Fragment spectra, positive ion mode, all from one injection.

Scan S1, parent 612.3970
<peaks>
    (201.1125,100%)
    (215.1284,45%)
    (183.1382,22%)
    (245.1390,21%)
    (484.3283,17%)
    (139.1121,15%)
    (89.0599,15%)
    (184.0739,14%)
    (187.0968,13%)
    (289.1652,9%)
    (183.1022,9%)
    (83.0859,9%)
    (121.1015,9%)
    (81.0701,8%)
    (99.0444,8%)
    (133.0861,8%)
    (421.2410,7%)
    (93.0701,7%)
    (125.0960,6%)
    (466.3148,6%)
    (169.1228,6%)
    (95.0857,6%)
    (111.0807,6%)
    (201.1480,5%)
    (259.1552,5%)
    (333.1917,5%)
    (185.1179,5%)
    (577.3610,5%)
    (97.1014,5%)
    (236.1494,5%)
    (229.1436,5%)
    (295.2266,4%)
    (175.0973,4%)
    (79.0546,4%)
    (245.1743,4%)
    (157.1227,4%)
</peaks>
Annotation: Ion formula probably C29H58NO12+. Elutes at 526 s.
Assigned peaks: m/z 577.3610 C29H53O11+ loss of H2O + NH3 | m/z 484.3283 C26H46NO7+ loss of C3H12O5 | m/z 333.1917 C16H29O7+ | m/z 295.2266 C18H31O3+ | m/z 289.1652 C14H25O6+ | m/z 259.1552 C13H23O5+ | m/z 245.1390 C12H21O5+ | m/z 236.1494 C10H22NO5+ | m/z 229.1436 C12H21O4+ | m/z 215.1284 C11H19O4+ | m/z 201.1480 C11H21O3+ | m/z 201.1125 C10H17O4+ | m/z 187.0968 C9H15O4+ | m/z 185.1179 C10H17O3+ | m/z 184.0739 C9H12O4+• | m/z 183.1382 C11H19O2+ | m/z 183.1022 C10H15O3+ | m/z 175.0973 C8H15O4+ | m/z 169.1228 C10H17O2+ | m/z 139.1121 C9H15O+ | m/z 125.0960 C8H13O+ | m/z 121.1015 C9H13+ | m/z 111.0807 C7H11O+ | m/z 99.0444 C5H7O2+ | m/z 97.1014 C7H13+ | m/z 95.0857 C7H11+ | m/z 93.0701 C7H9+ | m/z 89.0599 C4H9O2+ | m/z 83.0859 C6H11+ | m/z 81.0701 C6H9+ | m/z 79.0546 C6H7+

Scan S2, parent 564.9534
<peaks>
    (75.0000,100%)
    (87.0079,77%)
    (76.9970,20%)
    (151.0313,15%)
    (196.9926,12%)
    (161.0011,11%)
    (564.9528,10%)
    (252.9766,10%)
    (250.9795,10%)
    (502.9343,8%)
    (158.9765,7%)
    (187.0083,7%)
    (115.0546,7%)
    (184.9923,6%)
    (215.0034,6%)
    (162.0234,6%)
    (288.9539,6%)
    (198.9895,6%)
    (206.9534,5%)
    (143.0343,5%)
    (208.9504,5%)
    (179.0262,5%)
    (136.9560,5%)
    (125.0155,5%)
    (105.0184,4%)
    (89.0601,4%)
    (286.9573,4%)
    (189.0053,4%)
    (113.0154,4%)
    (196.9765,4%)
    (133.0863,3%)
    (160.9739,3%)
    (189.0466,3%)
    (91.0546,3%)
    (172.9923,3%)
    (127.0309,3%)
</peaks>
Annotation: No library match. No confident formula. By mass alone: 143.0343 C6H7O4+, 115.0546 C9H7+, 87.0079 C3H3O3+. Elutes at 527 s.

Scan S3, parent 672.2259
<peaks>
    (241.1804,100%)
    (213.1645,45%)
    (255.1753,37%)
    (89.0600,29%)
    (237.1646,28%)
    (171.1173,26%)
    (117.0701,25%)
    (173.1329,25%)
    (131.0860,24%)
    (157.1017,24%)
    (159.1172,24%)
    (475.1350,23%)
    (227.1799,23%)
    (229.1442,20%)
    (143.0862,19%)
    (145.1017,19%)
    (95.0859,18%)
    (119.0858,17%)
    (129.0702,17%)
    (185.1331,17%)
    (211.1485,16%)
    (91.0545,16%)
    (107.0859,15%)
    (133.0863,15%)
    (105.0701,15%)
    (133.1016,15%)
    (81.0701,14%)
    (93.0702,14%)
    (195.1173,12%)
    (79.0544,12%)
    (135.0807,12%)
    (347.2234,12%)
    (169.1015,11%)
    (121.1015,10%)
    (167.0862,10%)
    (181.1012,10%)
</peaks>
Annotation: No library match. Ranked ion formulas (unconfirmed): C28H38N3O16+, score 0.18. By mass alone: 173.1329 C13H17+, 171.1173 C13H15+, 169.1015 C13H13+, 167.0862 C13H11+, 159.1172 C12H15+, 157.1017 C12H13+, 145.1017 C11H13+, 143.0862 C11H11+, 135.0807 C9H11O+, 131.0860 C10H11+, 129.0702 C10H9+, 121.1015 C9H13+, 119.0858 C9H11+, 117.0701 C9H9+, 107.0859 C8H11+, 105.0701 C8H9+, 95.0859 C7H11+, 93.0702 C7H9+, 91.0545 C7H7+, 89.0600 C4H9O2+, 81.0701 C6H9+, 79.0544 C6H7+. Often a marker: 91.0545 (benzyl or tropylium), 89.0600 (polyethylene glycol unit); isomers are possible. Elutes at 528 s.

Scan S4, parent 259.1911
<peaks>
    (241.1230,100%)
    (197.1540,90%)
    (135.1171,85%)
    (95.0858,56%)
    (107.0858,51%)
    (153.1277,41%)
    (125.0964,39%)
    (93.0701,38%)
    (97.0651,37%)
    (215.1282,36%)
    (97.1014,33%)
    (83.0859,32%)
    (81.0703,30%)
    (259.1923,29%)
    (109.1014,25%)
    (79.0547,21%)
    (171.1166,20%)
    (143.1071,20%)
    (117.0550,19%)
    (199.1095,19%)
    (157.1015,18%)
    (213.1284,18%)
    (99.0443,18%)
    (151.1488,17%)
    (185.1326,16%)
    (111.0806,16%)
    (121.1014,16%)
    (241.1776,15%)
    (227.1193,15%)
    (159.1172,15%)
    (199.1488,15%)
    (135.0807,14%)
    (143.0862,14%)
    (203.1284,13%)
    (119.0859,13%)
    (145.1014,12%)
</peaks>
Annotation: C14H27O4+; most likely C14H26O4 as [M+H]+. No structure assigned. Elutes at 528 s.
Assigned peaks: m/z 259.1923 C14H27O4+ (precursor) | m/z 215.1282 C11H19O4+ loss of C3H8 | m/z 203.1284 C10H19O4+ loss of C4H8 | m/z 197.1540 C12H21O2+ loss of C2H6O2 | m/z 171.1166 C13H15+ loss of CH12O4 | m/z 159.1172 C12H15+ loss of C2H12O4 | m/z 157.1015 C12H13+ loss of C2H14O4 | m/z 153.1277 C10H17O+ loss of C4H10O3 | m/z 151.1488 C11H19+ loss of C3H8O4 | m/z 145.1014 C11H13+ loss of C3H14O4 | m/z 143.1071 C8H15O2+ loss of C6H12O2 | m/z 143.0862 C11H11+ loss of C3H16O4 | m/z 135.1171 C10H15+ loss of C4H12O4 | m/z 135.0807 C9H11O+ loss of C5H16O3 | m/z 125.0964 C8H13O+ loss of C6H14O3 | m/z 121.1014 C9H13+ loss of C5H14O4 | m/z 119.0859 C9H11+ loss of C5H16O4 | m/z 117.0550 C5H9O3+ loss of C9H18O | m/z 111.0806 C7H11O+ loss of C7H16O3 | m/z 109.1014 C8H13+ loss of C6H14O4 | m/z 107.0858 C8H11+ loss of C6H16O4 | m/z 99.0443 C5H7O2+ loss of C9H20O2 | m/z 97.1014 C7H13+ loss of C7H14O4 | m/z 97.0651 C6H9O+ loss of C8H18O3 | m/z 95.0858 C7H11+ loss of C7H16O4 | m/z 93.0701 C7H9+ loss of C7H18O4 | m/z 83.0859 C6H11+ loss of C8H16O4 | m/z 81.0703 C6H9+ loss of C8H18O4 | m/z 79.0547 C6H7+ loss of C8H20O4
Chance of each structure for C14H26O4 [M+H]+: 0.13 C=CCCCCCCCC(=O)OCCOCCO (in silico) | 0.87 none of these

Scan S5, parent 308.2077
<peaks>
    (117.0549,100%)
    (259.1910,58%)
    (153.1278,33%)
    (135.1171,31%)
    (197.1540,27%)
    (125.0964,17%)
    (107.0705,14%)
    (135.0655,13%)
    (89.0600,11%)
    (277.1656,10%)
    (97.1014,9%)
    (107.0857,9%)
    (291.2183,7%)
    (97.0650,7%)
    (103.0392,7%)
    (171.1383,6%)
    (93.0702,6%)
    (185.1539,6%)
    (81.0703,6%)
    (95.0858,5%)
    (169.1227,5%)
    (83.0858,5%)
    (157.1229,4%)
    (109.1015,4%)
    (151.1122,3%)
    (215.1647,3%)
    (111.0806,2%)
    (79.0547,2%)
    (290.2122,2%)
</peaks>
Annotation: Ion formula probably C14H30NO6+. Elutes at 529 s.
Assigned peaks: m/z 277.1656 C13H25O6+ loss of CH5N | m/z 197.1540 C12H21O2+ loss of C2H9NO4 | m/z 185.1539 C11H21O2+ loss of C3H9NO4 | m/z 171.1383 C10H19O2+ loss of C4H11NO4 | m/z 169.1227 C10H17O2+ loss of C4H13NO4 | m/z 157.1229 C9H17O2+ loss of C5H13NO4 | m/z 153.1278 C10H17O+ loss of C4H13NO5 | m/z 135.1171 C10H15+ loss of C4H15NO6 | m/z 135.0655 C5H11O4+ loss of C9H19NO2 | m/z 125.0964 C8H13O+ loss of C6H17NO5 | m/z 117.0549 C5H9O3+ loss of C9H21NO3 | m/z 107.0857 C8H11+ | m/z 107.0705 C4H11O3+ | m/z 103.0392 C4H7O3+ | m/z 97.1014 C7H13+ | m/z 97.0650 C6H9O+ | m/z 95.0858 C7H11+ | m/z 93.0702 C7H9+ | m/z 89.0600 C4H9O2+ | m/z 83.0858 C6H11+ | m/z 81.0703 C6H9+

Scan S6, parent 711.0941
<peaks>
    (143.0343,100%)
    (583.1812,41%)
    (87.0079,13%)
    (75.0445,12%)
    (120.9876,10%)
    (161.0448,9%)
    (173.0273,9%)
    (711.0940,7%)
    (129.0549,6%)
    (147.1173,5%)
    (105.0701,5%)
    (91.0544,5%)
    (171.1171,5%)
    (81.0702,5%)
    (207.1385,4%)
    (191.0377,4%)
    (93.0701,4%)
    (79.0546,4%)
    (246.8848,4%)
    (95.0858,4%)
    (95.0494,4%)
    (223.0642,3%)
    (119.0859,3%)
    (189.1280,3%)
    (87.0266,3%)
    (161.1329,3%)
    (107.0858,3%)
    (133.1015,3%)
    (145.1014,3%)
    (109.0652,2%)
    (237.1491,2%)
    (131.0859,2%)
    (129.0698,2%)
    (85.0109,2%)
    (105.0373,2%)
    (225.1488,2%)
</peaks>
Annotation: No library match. No confident formula. By mass alone: 161.0448 C6H9O5+, 147.1173 C11H15+, 143.0343 C6H7O4+, 129.0549 C6H9O3+, 105.0701 C8H9+, 87.0079 C3H3O3+, 75.0445 C3H7O2+. Elutes at 529 s.

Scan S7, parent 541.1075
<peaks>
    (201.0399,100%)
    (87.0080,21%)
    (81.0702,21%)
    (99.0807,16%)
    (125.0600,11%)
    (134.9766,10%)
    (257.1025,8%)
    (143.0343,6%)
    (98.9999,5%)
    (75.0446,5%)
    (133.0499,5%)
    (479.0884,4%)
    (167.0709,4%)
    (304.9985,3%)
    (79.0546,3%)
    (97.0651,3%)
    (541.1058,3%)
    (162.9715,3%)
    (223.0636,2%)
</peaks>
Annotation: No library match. No confident formula. By mass alone: 143.0343 C6H7O4+, 133.0499 C5H9O4+, 125.0600 C7H9O2+, 99.0807 C6H11O+, 87.0080 C3H3O3+, 81.0702 C6H9+, 75.0446 C3H7O2+. Elutes at 529 s.

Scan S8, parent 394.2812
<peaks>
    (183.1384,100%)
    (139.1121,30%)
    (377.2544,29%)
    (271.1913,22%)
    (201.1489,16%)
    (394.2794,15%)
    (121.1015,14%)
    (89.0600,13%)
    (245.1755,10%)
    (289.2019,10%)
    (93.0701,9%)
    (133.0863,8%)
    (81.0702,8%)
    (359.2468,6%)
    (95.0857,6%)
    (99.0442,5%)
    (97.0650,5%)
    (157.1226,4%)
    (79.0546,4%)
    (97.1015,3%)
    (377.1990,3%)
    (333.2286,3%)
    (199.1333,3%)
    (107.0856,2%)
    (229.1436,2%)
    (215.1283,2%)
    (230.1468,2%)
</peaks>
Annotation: C19H40NO7+; most likely C19H36O7 as [M+NH4]+. No structure assigned. Elutes at 529 s.
Assigned peaks: m/z 394.2794 C19H40NO7+ (precursor) | m/z 377.2544 C19H37O7+ loss of NH3 | m/z 289.2019 C15H29O5+ loss of C4H11NO2 | m/z 245.1755 C13H25O4+ loss of C6H15NO3 | m/z 201.1489 C11H21O3+ loss of C8H19NO4 | m/z 183.1384 C11H19O2+ | m/z 139.1121 C9H15O+ | m/z 121.1015 C9H13+ | m/z 99.0442 C5H7O2+ | m/z 97.0650 C6H9O+ | m/z 95.0857 C7H11+ | m/z 93.0701 C7H9+ | m/z 89.0600 C4H9O2+ | m/z 81.0702 C6H9+

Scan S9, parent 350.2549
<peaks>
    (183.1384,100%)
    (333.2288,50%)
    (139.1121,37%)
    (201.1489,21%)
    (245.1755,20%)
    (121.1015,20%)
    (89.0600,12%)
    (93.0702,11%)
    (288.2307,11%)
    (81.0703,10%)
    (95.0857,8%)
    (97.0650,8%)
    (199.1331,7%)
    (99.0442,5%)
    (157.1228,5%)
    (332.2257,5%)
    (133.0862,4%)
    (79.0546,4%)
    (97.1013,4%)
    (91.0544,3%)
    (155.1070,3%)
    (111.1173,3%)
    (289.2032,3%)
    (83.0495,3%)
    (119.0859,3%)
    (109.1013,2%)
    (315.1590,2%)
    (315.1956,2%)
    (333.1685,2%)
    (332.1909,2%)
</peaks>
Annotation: C17H36NO6+; most likely C17H32O6 as [M+NH4]+. No structure assigned. Elutes at 530 s.
Assigned peaks: m/z 333.2288 C17H33O6+ loss of NH3 | m/z 245.1755 C13H25O4+ loss of C4H11NO2 | m/z 201.1489 C11H21O3+ loss of C6H15NO3 | m/z 183.1384 C11H19O2+ loss of C6H17NO4 | m/z 157.1228 C9H17O2+ loss of C8H19NO4 | m/z 139.1121 C9H15O+ | m/z 121.1015 C9H13+ | m/z 99.0442 C5H7O2+ | m/z 97.1013 C7H13+ | m/z 97.0650 C6H9O+ | m/z 95.0857 C7H11+ | m/z 93.0702 C7H9+ | m/z 89.0600 C4H9O2+ | m/z 81.0703 C6H9+ | m/z 79.0546 C6H7+

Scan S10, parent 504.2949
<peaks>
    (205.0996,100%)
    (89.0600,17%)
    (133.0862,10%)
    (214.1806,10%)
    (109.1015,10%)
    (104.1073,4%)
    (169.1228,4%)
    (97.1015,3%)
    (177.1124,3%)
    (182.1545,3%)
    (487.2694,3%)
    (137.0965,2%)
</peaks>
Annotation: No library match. No confident formula. By mass alone: 109.1015 C8H13+, 89.0600 C4H9O2+. Often a marker: 89.0600 (polyethylene glycol unit); isomers are possible. Elutes at 531 s.

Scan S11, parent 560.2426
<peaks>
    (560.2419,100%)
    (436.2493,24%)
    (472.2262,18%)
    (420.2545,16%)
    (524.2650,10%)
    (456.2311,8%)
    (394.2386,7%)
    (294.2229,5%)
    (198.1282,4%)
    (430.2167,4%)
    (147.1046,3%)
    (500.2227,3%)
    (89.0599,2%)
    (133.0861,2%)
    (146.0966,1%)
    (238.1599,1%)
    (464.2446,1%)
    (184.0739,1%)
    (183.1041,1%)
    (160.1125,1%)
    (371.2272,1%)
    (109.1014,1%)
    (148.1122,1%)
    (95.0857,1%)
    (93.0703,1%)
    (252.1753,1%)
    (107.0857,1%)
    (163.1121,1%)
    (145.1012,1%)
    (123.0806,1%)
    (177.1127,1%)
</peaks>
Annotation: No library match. No confident formula. Precursor loses HCl to 524.2650. By mass alone: 146.0966 C10H12N+, 89.0599 C4H9O2+. Elutes at 531 s.

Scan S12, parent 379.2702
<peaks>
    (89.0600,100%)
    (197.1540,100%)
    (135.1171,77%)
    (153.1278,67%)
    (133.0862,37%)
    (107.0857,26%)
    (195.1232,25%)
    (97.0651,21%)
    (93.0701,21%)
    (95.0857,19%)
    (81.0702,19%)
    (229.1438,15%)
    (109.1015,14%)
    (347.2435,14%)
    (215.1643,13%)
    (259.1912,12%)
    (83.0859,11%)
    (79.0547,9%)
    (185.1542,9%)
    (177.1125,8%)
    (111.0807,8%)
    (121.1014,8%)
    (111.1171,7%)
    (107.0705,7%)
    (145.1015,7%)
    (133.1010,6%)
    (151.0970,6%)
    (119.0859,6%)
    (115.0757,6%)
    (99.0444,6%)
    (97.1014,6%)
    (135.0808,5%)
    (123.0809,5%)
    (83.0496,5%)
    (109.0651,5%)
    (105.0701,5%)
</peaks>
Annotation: Ion formula probably C19H39O7+. Another ion of the same compound would help confirm this. Elutes at 537 s.
Assigned peaks: m/z 347.2435 C18H35O6+ loss of CH4O | m/z 259.1912 C14H27O4+ loss of C5H12O3 | m/z 215.1643 C12H23O3+ loss of C7H16O4 | m/z 197.1540 C12H21O2+ loss of C7H18O5 | m/z 195.1232 C8H19O5+ loss of C11H20O2 | m/z 185.1542 C11H21O2+ loss of C8H18O5 | m/z 177.1125 C8H17O4+ | m/z 153.1278 C10H17O+ | m/z 151.0970 C6H15O4+ | m/z 145.1015 C11H13+ | m/z 135.1171 C10H15+ | m/z 135.0808 C9H11O+ | m/z 123.0809 C8H11O+ | m/z 121.1014 C9H13+ | m/z 119.0859 C9H11+ | m/z 115.0757 C6H11O2+ | m/z 111.1171 C8H15+ | m/z 111.0807 C7H11O+ | m/z 109.1015 C8H13+ | m/z 109.0651 C7H9O+ | m/z 107.0857 C8H11+ | m/z 107.0705 C4H11O3+ | m/z 105.0701 C8H9+ | m/z 99.0444 C5H7O2+ | m/z 97.1014 C7H13+ | m/z 97.0651 C6H9O+ | m/z 95.0857 C7H11+ | m/z 93.0701 C7H9+ | m/z 89.0600 C4H9O2+ | m/z 83.0859 C6H11+ | m/z 83.0496 C5H7O+ | m/z 81.0702 C6H9+ | m/z 79.0547 C6H7+

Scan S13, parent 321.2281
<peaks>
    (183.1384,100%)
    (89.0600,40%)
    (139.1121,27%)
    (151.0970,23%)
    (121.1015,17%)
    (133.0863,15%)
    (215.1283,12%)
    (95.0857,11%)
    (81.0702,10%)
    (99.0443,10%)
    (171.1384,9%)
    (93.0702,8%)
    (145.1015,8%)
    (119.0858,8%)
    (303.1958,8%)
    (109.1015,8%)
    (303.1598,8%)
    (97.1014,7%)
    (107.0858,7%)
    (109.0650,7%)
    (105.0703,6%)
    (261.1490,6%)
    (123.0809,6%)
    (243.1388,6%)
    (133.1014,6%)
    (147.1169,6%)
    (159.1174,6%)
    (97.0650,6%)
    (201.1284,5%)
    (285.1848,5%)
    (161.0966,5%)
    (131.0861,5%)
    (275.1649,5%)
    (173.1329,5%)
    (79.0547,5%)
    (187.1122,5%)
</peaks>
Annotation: C16H33O6+; most likely C16H32O6 as [M+H]+. No structure assigned. Elutes at 537 s.
Assigned peaks: m/z 173.1329 C13H17+ loss of C3H16O6 | m/z 171.1384 C10H19O2+ loss of C6H14O4 | m/z 161.0966 C11H13O+ loss of C5H20O5 | m/z 159.1174 C12H15+ loss of C4H18O6 | m/z 151.0970 C6H15O4+ loss of C10H18O2 | m/z 147.1169 C11H15+ loss of C5H18O6 | m/z 145.1015 C11H13+ loss of C5H20O6 | m/z 139.1121 C9H15O+ loss of C7H18O5 | m/z 131.0861 C10H11+ loss of C6H22O6 | m/z 123.0809 C8H11O+ loss of C8H22O5 | m/z 121.1015 C9H13+ | m/z 119.0858 C9H11+ | m/z 109.1015 C8H13+ | m/z 109.0650 C7H9O+ | m/z 107.0858 C8H11+ | m/z 105.0703 C8H9+ | m/z 99.0443 C5H7O2+ | m/z 97.1014 C7H13+ | m/z 97.0650 C6H9O+ | m/z 95.0857 C7H11+ | m/z 93.0702 C7H9+ | m/z 89.0600 C4H9O2+ | m/z 81.0702 C6H9+ | m/z 79.0547 C6H7+

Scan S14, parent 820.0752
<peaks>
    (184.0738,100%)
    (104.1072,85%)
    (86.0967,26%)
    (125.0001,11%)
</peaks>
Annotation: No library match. No confident formula. By mass alone: 104.1072 C5H14NO+, 86.0967 C5H12N+. Often a marker: 104.1072 (choline); isomers are possible. Elutes at 546 s.

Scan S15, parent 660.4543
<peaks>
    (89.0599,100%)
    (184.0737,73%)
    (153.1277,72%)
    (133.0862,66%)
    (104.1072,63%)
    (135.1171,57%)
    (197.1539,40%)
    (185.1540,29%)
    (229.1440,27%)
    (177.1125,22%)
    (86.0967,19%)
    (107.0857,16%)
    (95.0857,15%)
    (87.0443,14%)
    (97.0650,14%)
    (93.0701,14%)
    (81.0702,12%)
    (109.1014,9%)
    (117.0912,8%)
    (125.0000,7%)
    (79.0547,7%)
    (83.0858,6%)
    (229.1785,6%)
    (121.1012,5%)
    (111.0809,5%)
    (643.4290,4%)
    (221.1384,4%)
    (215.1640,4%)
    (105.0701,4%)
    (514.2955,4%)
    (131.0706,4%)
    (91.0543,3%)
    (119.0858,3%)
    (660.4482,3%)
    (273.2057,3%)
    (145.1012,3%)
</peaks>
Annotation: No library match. No confident formula. By mass alone: 153.1277 C10H17O+, 135.1171 C10H15+, 121.1012 C9H13+, 117.0912 C6H13O2+, 109.1014 C8H13+, 107.0857 C8H11+, 104.1072 C5H14NO+, 97.0650 C6H9O+, 95.0857 C7H11+, 93.0701 C7H9+, 89.0599 C4H9O2+, 87.0443 C4H7O2+, 86.0967 C5H12N+, 83.0858 C6H11+, 81.0702 C6H9+, 79.0547 C6H7+. Often a marker: 104.1072 (choline), 89.0599 (polyethylene glycol unit); isomers are possible. Elutes at 546 s.

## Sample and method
Source given for the study: environmental samples
MS platform: Q Exactive
Preparation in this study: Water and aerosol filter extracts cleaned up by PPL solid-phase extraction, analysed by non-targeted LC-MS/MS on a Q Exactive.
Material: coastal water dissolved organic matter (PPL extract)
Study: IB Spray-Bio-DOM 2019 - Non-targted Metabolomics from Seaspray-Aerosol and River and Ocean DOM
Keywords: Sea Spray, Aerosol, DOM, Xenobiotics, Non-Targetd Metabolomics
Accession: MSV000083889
